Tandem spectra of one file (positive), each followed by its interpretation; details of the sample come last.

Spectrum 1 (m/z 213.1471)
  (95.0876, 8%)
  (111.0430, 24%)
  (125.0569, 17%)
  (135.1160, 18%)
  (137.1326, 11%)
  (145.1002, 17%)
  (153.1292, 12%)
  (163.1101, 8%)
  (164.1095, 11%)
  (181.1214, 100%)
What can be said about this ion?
Ion C12H21O3+, likely [M+H]+ of C12H20O3; structure open. Observed at 5.3 min.
Candidates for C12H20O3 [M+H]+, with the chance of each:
- 3-hexylidene-4-methoxy-5-methyloxolan-2-one, CCCCCC=C1C(=O)OC(C)C1OC (0.06)
- 3-hexan-2-yl-4-(methoxymethyl)-2H-furan-5-one, CCCCC(C)C1=C(COC)C(=O)OC1 (0.04)
- 5-methoxy-3,4-dimethyl-5-pentylfuran-2-one, CCCCCC1(OC)OC(=O)C(C)=C1C (0.04)
- none of these (0.86)

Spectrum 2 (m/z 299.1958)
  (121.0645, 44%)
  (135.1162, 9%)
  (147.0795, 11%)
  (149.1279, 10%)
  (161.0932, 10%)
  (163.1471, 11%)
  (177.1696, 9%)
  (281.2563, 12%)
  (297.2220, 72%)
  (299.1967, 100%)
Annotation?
Best ion formula, uncertain: C18H28NaO2+. Another ion of the same compound would help confirm this. Observed at 8.2 min.

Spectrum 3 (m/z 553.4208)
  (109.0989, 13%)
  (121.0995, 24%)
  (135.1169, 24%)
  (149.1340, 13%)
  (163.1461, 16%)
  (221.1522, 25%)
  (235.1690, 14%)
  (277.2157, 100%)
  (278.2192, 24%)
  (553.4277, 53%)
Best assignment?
Best ion formula, uncertain: C36H57O4+. Observed at 8.4 min.

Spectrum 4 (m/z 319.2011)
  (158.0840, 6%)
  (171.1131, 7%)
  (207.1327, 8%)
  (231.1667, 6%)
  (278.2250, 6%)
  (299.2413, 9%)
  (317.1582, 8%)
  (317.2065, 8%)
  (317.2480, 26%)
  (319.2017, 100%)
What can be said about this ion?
Best ion formula, uncertain: C21H28NaO+. Another ion of the same compound would help confirm this. Observed at 8.5 min.

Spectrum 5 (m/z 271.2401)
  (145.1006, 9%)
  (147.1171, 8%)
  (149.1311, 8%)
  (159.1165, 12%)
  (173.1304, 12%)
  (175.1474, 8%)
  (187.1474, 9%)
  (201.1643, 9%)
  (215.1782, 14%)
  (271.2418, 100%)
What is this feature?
Best ion formula, uncertain: C20H31+. Observed at 8.8 min.

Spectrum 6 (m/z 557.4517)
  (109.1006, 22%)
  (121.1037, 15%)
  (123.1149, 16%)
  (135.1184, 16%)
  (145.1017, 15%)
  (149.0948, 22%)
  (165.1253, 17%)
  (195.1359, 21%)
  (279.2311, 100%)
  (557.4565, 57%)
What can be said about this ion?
Best ion formula, uncertain: C36H61O4+. This scan alone may not settle the call. Observed at 9.0 min.

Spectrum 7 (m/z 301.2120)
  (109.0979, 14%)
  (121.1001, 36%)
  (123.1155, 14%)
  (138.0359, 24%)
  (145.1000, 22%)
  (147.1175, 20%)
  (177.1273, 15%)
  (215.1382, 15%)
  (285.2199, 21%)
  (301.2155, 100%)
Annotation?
Best ion formula, uncertain: C18H30NaO2+. Another ion of the same compound would help confirm this. Observed at 9.0 min.

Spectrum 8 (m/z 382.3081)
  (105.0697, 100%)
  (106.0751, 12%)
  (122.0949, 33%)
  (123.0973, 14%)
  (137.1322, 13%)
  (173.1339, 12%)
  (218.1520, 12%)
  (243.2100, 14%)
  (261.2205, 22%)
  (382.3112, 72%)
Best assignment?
Fragments: 122.0949 C8H12N+, 105.0697 C8H9+. Ion C26H40NO+, likely [M+H]+ of C26H39NO; structure open. Observed at 9.9 min.

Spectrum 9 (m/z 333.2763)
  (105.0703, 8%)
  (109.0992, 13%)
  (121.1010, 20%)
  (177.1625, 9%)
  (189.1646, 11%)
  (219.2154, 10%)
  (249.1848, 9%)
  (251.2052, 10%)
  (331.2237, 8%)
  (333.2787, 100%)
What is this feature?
Best ion formula, uncertain: C22H37O2+. Observed at 10.2 min.

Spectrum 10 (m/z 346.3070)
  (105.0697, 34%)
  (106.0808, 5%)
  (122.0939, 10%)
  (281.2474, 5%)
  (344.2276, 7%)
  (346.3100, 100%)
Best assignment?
Best ion formula, uncertain: C23H40NO+. Observed at 10.3 min.

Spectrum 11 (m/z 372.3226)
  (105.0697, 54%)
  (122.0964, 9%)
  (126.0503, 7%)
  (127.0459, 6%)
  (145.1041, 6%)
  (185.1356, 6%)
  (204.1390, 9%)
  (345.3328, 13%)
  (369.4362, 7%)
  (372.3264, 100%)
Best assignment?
Likely the lipid FA 17:1 amide of phenethylamine (C25H41NO, [M+H]+). This scan alone may not settle the call. Observed at 10.6 min.

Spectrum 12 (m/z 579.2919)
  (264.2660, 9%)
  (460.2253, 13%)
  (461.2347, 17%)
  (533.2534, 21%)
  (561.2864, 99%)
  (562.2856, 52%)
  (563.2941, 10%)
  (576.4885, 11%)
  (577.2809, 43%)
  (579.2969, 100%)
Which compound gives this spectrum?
Best ion formula, uncertain: C35H39N4O4+. This scan alone may not settle the call. Observed at 10.9 min.

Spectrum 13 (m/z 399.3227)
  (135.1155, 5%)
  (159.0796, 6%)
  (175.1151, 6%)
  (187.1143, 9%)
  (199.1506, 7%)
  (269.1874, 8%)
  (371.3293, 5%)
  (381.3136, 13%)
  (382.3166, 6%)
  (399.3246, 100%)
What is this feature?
Best ion formula, uncertain: C27H43O2+. Observed at 11.6 min.

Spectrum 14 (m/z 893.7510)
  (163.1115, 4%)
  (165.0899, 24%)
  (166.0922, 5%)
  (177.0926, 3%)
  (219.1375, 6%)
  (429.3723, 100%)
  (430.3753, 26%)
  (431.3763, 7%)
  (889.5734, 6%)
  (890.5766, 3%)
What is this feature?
Best ion formula, uncertain: C58H101O6+. Observed at 12.6 min.

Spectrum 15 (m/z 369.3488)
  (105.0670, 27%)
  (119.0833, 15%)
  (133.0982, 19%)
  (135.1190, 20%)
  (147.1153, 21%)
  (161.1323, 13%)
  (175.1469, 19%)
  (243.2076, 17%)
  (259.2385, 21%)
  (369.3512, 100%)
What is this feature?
Main product ions: 175.1469 C13H19+, 161.1323 C12H17+, 147.1153 C11H15+. Best ion formula, uncertain: C27H45+. Observed at 13.5 min.

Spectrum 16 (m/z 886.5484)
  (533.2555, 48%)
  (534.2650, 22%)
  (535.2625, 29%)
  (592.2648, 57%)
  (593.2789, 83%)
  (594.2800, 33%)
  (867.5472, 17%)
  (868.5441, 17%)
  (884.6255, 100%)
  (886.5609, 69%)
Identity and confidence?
Best ion formula, uncertain: C55H73N4O6+. What was isolated is the M+1 isotope of that ion. Observed at 13.8 min.

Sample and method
Species: Cyanobacteria
MS platform: maXis
Preparation in this study: Crude extracts of field-collected cyanobacteria analysed by LC-MS/MS on a Bruker maXis instrument.
Material: field-collected marine cyanobacteria crude extract
Method: maXis LC-MS/MS
Title: Marine Cyanobacteria of Panamanian and Red Sea Origin
Accession: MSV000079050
